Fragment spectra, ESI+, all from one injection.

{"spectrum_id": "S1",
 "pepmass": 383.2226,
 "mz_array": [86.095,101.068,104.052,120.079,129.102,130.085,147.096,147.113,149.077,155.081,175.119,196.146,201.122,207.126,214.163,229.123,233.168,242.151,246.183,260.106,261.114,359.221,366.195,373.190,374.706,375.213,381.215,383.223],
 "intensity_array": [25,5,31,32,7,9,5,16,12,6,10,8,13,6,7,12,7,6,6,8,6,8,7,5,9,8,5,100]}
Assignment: Mass differences fit NH3 to 366.195. Low-mass fragments fit 147.113 C6H15N2O2+. No confident formula. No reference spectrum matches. tR 180 s.

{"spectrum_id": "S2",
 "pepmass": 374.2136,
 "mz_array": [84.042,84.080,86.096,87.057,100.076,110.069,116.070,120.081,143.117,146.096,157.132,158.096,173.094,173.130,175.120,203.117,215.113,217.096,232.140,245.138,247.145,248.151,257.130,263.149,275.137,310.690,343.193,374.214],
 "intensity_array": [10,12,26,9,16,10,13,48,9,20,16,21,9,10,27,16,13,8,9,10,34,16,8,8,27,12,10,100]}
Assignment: Low-mass fragments fit 120.081 C8H10N+, 116.070 C5H10NO2+, 86.096 C5H12N+. Often a marker: 120.081 (phenylalanine immonium), 86.096 (leucine or isoleucine immonium); isomers are possible. No confident formula. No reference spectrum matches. tR 180 s.

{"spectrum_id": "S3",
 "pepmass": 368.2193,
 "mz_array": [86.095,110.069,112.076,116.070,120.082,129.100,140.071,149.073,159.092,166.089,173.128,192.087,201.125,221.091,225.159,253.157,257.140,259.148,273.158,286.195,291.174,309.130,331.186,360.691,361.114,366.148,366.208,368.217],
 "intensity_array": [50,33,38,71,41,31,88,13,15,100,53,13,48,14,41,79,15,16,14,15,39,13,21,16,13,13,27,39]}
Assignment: Likely formula C18H29N3O5 ([M+H]+, ion C18H30N3O5+). Likely class: Polypeptides. tR 182 s.
Annotated peaks: 112.076 = C6H10NO+; 116.070 = C5H10NO2+; 120.082 = C8H10N+; 140.071 = C7H10NO2+; 159.092 = C10H11N2+; 173.128 = C8H17N2O2+ (loss of C10H13NO3); 192.087 = C7H14NO5+ (loss of C11H16N2); 201.125 = C9H17N2O3+ (loss of C9H13NO2); 221.091 = C11H13N2O3+ (loss of C7H17NO2); 225.159 = C12H21N2O2+ (loss of C6H9NO3); 253.157 = C13H21N2O3+ (loss of C5H9NO2); 257.140 = C13H21O5+ (loss of C5H9N3); 368.217 = C18H30N3O5+ precursor
Candidates for C18H29N3O5 [M+H]+, with the chance of each: CCC(C)C(NC(=O)C1CCCN1C(C)=O)C(=O)N1CCCC1C(=O)O (in silico) (0.09); CC(=O)N1CCCC1C(=O)NC(CC(C)C)C(=O)N1CCCC1C(=O)O (in silico) (0.05); none of these (0.86)

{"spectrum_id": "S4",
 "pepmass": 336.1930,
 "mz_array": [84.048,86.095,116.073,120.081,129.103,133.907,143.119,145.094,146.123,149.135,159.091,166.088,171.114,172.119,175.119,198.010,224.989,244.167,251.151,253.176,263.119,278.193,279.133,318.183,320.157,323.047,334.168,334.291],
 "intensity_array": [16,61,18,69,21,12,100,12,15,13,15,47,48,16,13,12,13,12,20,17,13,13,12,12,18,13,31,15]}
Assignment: Likely formula C17H25N3O4 ([M+H]+, ion C17H26N3O4+). tR 183 s.

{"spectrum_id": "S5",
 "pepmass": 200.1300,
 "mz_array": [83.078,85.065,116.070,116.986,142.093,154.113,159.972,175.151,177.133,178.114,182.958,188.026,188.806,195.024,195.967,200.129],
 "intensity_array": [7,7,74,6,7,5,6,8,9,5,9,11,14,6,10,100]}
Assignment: Likely formula C10H17NO3 ([M+H]+, ion C10H18NO3+). A better scan would help confirm this. tR 184 s.
Annotated peaks: 85.065 = C5H9O+ (loss of C5H9NO2); 116.070 = C5H10NO2+ (loss of C5H8O); 200.129 = C10H18NO3+ precursor

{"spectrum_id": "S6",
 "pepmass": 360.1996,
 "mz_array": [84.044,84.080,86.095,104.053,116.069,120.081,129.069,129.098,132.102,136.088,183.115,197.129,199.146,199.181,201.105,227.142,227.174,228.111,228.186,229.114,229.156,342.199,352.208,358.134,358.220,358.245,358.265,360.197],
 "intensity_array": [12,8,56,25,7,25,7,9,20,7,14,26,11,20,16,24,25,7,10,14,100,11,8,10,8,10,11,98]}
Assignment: Tentative composition C13H26N7O5+. The call may need more than this one scan. tR 185 s.
Annotated peaks: 84.044 = C4H6NO+; 84.080 = C5H10N+; 120.081 = C8H10N+; 132.102 = C6H14NO2+; 183.115 = C9H15N2O2+ (loss of C4H11N5O3); 197.129 = C10H17N2O2+ (loss of C3H9N5O3); 360.197 = C13H26N7O5+ precursor

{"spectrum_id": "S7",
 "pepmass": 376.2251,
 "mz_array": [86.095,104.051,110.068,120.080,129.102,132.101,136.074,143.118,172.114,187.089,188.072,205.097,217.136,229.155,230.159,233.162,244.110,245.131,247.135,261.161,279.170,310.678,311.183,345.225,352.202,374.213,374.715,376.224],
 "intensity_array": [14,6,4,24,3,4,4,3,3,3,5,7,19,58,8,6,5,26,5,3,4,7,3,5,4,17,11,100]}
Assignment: Ion formula C20H30N3O4+; adduct and structure open. A better scan would help confirm this. tR 186 s.

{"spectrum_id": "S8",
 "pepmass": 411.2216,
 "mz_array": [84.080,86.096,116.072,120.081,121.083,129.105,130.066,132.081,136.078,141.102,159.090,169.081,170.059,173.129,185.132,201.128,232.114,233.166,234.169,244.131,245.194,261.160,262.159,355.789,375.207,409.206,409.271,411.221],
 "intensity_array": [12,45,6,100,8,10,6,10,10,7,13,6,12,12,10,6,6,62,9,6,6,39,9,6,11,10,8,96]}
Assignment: Low-mass fragments fit 132.081 C9H10N+, 130.066 C9H8N+, 120.081 C8H10N+, 116.072 C5H10NO2+, 86.096 C5H12N+, 84.080 C5H10N+. Often a marker: 120.081 (phenylalanine immonium), 86.096 (leucine or isoleucine immonium); isomers are possible. No confident formula. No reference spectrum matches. tR 186 s.

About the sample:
Organism: Mus musculus
MS platform: maXis
Preparation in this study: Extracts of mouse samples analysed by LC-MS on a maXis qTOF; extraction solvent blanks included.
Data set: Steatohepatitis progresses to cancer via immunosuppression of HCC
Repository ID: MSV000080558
